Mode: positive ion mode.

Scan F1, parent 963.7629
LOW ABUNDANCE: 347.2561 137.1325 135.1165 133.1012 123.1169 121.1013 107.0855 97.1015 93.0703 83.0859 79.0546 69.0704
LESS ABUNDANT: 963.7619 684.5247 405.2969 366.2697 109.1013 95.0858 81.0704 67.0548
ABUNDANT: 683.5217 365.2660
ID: By mass alone: 109.1013 C8H13+, 107.0855 C8H11+, 95.0858 C7H11+, 93.0703 C7H9+, 83.0859 C6H11+, 81.0704 C6H9+, 69.0704 C5H9+, 67.0548 C5H7+. Elutes at 49 s.

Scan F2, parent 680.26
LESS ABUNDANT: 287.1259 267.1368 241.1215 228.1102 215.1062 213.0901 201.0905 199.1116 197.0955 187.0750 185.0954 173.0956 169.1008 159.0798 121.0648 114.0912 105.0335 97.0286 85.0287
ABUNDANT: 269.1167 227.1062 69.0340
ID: Tentative composition C33H43O15+. The selected precursor is its M+1 isotope peak. (p = 0.66). Elutes at 177 s.

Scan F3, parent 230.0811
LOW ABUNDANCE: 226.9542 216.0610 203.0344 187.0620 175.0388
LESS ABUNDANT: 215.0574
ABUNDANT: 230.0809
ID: Unknown. Elutes at 230 s.

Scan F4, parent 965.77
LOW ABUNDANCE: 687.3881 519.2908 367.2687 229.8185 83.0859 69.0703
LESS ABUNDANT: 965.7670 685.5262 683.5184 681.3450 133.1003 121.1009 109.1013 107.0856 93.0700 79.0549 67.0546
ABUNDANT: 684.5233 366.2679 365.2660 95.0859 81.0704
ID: By mass alone: 109.1013 C8H13+, 107.0856 C8H11+, 95.0859 C7H11+, 93.0700 C7H9+, 83.0859 C6H11+, 81.0704 C6H9+, 69.0703 C5H9+, 67.0546 C5H7+. Elutes at 50 s.

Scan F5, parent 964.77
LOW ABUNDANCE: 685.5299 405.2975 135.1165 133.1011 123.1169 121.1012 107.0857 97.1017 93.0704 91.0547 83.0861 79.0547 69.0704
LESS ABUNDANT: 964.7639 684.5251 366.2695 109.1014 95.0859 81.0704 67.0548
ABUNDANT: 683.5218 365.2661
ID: By mass alone: 109.1014 C8H13+, 107.0857 C8H11+, 95.0859 C7H11+, 93.0704 C7H9+, 83.0861 C6H11+, 81.0704 C6H9+, 79.0547 C6H7+, 69.0704 C5H9+, 67.0548 C5H7+. Elutes at 49 s.

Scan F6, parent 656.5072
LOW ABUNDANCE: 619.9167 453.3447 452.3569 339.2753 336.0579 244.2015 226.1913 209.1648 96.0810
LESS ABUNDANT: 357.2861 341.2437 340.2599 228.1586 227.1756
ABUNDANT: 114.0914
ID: By mass alone: 114.0914 C6H12NO+, 96.0810 C6H10N+. Elutes at 120 s.

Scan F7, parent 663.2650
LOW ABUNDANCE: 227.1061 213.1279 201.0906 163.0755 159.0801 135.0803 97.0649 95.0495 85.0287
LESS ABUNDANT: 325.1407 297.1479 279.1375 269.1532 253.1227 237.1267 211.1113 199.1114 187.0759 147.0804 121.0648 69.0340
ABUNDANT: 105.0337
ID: By mass alone: 135.0803 C9H11O+, 121.0648 C8H9O+, 97.0649 C6H9O+, 95.0495 C6H7O+, 85.0287 C4H5O2+, 69.0340 C4H5O+. Elutes at 180 s.

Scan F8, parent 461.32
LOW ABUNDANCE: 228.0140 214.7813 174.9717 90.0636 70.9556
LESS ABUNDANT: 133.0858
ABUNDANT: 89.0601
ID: By mass alone: 89.0601 C4H9O2+. Elutes at 103 s.

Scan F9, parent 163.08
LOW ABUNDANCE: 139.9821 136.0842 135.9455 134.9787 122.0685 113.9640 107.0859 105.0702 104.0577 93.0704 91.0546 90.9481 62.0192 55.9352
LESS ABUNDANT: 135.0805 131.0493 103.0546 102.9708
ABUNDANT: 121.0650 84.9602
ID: Not annotated. Elutes at 107 s.

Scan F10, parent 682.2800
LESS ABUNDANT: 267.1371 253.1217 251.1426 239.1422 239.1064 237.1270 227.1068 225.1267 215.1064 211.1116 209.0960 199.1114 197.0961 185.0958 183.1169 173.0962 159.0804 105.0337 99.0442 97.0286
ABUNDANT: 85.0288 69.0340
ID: Tentative composition C33H45O15+. The selected precursor is its M+1 isotope peak. (p = 0.74). Elutes at 179 s.

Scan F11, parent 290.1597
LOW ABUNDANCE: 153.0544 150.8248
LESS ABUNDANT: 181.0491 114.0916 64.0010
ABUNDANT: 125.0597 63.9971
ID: By mass alone: 125.0597 C7H9O2+, 114.0916 C6H12NO+. Elutes at 132 s.

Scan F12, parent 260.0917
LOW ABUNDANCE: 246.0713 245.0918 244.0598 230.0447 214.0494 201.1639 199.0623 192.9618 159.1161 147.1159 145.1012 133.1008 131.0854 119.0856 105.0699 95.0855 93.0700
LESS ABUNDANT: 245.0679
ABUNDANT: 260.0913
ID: By mass alone: 131.0854 C10H11+, 119.0856 C9H11+, 105.0699 C8H9+. Elutes at 198 s.

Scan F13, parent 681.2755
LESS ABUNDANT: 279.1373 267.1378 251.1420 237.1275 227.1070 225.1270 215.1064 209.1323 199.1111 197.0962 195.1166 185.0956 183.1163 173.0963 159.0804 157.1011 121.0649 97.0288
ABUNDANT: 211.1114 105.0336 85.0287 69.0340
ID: By mass alone: 157.1011 C12H13+, 121.0649 C8H9O+, 97.0288 C5H5O2+, 85.0287 C4H5O2+, 69.0340 C4H5O+. Elutes at 182 s.

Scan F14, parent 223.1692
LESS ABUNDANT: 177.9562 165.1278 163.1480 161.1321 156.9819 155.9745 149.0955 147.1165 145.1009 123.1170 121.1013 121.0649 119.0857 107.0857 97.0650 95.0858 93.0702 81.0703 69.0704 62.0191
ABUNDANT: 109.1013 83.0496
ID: By mass alone: 165.1278 C11H17O+, 163.1480 C12H19+, 121.0649 C8H9O+, 119.0857 C9H11+, 109.1013 C8H13+, 107.0857 C8H11+, 97.0650 C6H9O+, 95.0858 C7H11+, 93.0702 C7H9+, 83.0496 C5H7O+, 81.0703 C6H9+, 69.0704 C5H9+. Elutes at 220 s.

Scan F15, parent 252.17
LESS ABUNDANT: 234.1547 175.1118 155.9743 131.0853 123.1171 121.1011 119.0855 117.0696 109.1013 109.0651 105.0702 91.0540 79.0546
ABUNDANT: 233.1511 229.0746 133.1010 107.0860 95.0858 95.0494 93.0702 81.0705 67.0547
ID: By mass alone: 131.0853 C10H11+, 119.0855 C9H11+, 117.0696 C9H9+, 109.1013 C8H13+, 109.0651 C7H9O+, 107.0860 C8H11+, 105.0702 C8H9+, 95.0858 C7H11+, 95.0494 C6H7O+, 93.0702 C7H9+, 91.0540 C7H7+, 81.0705 C6H9+, 79.0546 C6H7+, 67.0547 C5H7+. Elutes at 203 s.

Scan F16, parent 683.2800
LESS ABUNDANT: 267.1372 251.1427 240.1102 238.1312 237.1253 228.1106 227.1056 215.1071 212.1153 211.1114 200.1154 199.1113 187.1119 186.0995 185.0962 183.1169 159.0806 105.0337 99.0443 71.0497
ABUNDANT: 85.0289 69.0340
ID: By mass alone: 99.0443 C5H7O2+, 85.0289 C4H5O2+, 71.0497 C4H7O+, 69.0340 C4H5O+. Elutes at 179 s.

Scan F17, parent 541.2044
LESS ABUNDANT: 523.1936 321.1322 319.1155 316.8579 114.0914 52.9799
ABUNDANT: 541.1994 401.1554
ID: By mass alone: 114.0914 C6H12NO+. Elutes at 193 s.

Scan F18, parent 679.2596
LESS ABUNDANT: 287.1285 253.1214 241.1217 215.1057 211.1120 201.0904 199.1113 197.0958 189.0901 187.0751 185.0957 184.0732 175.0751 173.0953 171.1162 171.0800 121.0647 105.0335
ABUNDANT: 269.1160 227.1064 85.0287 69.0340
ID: By mass alone: 121.0647 C8H9O+, 85.0287 C4H5O2+, 69.0340 C4H5O+. Elutes at 176 s.

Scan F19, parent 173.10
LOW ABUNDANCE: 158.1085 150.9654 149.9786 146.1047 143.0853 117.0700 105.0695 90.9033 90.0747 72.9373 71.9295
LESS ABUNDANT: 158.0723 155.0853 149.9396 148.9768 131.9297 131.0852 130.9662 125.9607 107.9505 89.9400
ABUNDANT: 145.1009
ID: No confident match or formula. Elutes at 168 s.

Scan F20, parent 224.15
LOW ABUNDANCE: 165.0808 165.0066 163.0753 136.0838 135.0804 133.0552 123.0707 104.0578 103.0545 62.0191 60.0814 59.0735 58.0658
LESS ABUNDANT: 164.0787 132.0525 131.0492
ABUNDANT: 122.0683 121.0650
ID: By mass alone: 58.0658 C3H8N+. Elutes at 105 s.

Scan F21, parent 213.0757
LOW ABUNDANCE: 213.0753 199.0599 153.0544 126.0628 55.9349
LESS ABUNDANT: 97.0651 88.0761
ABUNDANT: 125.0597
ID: By mass alone: 153.0544 C8H9O3+, 125.0597 C7H9O2+, 97.0651 C6H9O+. Elutes at 132 s.

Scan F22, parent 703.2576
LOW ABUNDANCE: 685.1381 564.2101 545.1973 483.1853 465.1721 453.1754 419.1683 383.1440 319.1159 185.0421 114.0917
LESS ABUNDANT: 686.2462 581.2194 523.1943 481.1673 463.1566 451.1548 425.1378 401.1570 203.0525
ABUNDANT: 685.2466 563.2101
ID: By mass alone: 114.0917 C6H12NO+. Elutes at 179 s.

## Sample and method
Organism: Euphorbiaceae
MS platform: Q-Exactive Plus
Preparation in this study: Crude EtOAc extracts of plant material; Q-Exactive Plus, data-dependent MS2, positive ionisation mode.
Material: plant crude extract
Method: Q-Exactive Plus, ddMS2, positive mode
Extract: ethyl acetate
Setting: New Caledonia
Data set: New Caledonian Euphorbiaceae part1
Keywords: euphorbiaceae, new-caledonia
Repository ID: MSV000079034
